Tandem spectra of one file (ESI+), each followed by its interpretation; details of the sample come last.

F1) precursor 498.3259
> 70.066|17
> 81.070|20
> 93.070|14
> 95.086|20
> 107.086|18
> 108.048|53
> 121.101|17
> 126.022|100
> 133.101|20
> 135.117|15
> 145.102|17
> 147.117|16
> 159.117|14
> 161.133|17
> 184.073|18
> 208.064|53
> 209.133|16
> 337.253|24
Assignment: C27H48NO5S+; most likely C27H47NO5S as [M+H]+. No structure assigned. Likely class: Steroids and steroid derivatives. A better scan would help confirm this. Confidence 0.89. Observed at 198 s.
Fragment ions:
  337.253 C24H33O+
  209.133 C16H17+
  208.064 C7H14NO4S+
  184.073 C9H12O4+•
  161.133 C12H17+
  159.117 C12H15+
  147.117 C11H15+
  145.102 C11H13+
  135.117 C10H15+
  133.101 C10H13+
  126.022 C2H8NO3S+
  108.048 C3H10NOS+
  107.086 C8H11+
  95.086 C7H11+
  93.070 C7H9+
  81.070 C6H9+
  70.066 C4H8N+

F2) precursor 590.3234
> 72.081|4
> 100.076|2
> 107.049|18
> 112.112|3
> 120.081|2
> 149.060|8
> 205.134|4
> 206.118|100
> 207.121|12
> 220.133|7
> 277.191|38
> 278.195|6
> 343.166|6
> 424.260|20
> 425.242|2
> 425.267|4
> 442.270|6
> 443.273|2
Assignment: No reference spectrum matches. Tentative formulas, best first: C34H44N3O6+ (score 0.29, explains 91%). By mass alone: 107.049 C7H7O+. Observed at 198 s.

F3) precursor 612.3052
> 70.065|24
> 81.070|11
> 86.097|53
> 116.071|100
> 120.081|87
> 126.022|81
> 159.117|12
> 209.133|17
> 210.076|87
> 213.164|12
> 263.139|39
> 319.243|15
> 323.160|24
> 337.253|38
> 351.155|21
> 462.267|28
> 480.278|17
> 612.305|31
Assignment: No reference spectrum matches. No confident formula. By mass alone: 159.117 C12H15+, 120.081 C8H10N+, 116.071 C5H10NO2+, 86.097 C5H12N+, 81.070 C6H9+, 70.065 C4H8N+. Often a marker: 120.081 (phenylalanine immonium), 86.097 (leucine or isoleucine immonium), 70.065 (proline immonium); isomers are possible. Observed at 198 s.

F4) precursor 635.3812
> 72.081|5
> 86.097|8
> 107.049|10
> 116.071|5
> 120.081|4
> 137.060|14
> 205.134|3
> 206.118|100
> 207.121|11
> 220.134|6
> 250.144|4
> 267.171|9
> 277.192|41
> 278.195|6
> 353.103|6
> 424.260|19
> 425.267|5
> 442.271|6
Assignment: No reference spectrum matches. Tentative formulas, best first: C36H51N4O6+ (score 0.17, explains 100%). By mass alone: 137.060 C8H9O2+, 116.071 C5H10NO2+, 107.049 C7H7O+, 86.097 C5H12N+, 72.081 C4H10N+. Observed at 198 s.

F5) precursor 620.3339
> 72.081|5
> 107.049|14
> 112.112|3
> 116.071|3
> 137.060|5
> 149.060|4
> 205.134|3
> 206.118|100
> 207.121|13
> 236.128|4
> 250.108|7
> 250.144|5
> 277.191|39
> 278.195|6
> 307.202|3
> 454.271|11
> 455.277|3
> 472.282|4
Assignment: Ion formula probably C35H46N3O7+. A better scan would help confirm this. Confidence 0.71. Observed at 199 s.
Fragment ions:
  472.282 C26H38N3O5+
  454.271 C26H36N3O4+
  277.191 C16H25N2O2+
  250.144 C14H20NO3+
  250.108 C13H16NO4+
  206.118 C12H16NO2+
  149.060 C9H9O2+
  137.060 C8H9O2+
  107.049 C7H7O+
  72.081 C4H10N+

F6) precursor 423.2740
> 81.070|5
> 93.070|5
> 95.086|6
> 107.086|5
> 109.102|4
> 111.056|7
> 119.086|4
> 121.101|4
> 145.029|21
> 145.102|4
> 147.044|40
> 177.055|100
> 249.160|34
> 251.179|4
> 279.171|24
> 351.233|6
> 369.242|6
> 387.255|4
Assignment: Ion formula probably C24H39O6+. Confidence 0.59. Observed at 199 s.
Fragment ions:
  369.242 C24H33O3+ loss of 3 H2O
  351.233 C24H31O2+ loss of H8O4
  177.055 C10H9O3+
  147.044 C9H7O2+
  145.102 C11H13+
  145.029 C9H5O2+
  119.086 C9H11+
  109.102 C8H13+
  107.086 C8H11+
  95.086 C7H11+
  93.070 C7H9+
  81.070 C6H9+
Ranked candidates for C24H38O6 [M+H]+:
  22% CC(C=CC(=O)O)C1CCC2C3C(O)C(O)C4CC(O)CCC4(C)C3CC(O)C12C
  78% not listed

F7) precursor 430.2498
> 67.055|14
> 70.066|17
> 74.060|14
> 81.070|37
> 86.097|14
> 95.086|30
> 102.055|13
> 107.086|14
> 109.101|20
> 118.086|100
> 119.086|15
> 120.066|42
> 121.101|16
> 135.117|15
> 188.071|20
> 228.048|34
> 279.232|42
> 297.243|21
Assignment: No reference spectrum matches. No confident formula. By mass alone: 135.117 C10H15+, 120.066 C4H10NO3+, 119.086 C9H11+, 118.086 C5H12NO2+, 109.101 C8H13+, 107.086 C8H11+, 102.055 C4H8NO2+, 95.086 C7H11+, 86.097 C5H12N+, 81.070 C6H9+, 74.060 C3H8NO+, 70.066 C4H8N+, 67.055 C5H7+. Often a marker: 70.066 (proline immonium); isomers are possible. Observed at 200 s.

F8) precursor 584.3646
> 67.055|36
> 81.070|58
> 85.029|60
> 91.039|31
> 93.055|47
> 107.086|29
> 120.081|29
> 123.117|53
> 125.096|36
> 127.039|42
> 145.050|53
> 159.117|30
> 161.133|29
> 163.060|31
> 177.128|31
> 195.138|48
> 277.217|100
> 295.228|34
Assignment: Ion formula probably C27H54NO12+. Confidence 0.78. Observed at 202 s.
Fragment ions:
  295.228 C18H31O3+
  277.217 C18H29O2+
  195.138 C12H19O2+
  177.128 C12H17O+
  163.060 C6H11O5+
  161.133 C12H17+
  159.117 C12H15+
  145.050 C6H9O4+
  127.039 C6H7O3+
  125.096 C8H13O+
  123.117 C9H15+
  107.086 C8H11+
  93.055 C3H9O3+
  91.039 C3H7O3+
  85.029 C4H5O2+
  81.070 C6H9+
  67.055 C5H7+

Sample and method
Source: Mus musculus
Instrument: Q Exactive
Preparation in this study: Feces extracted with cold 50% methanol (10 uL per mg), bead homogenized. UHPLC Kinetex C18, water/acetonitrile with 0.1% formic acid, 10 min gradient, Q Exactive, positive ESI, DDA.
Method: C18 positive mode DDA Q Exactive
Material: feces
Title: Maternal Infant Mouse Antibiotics
Accession: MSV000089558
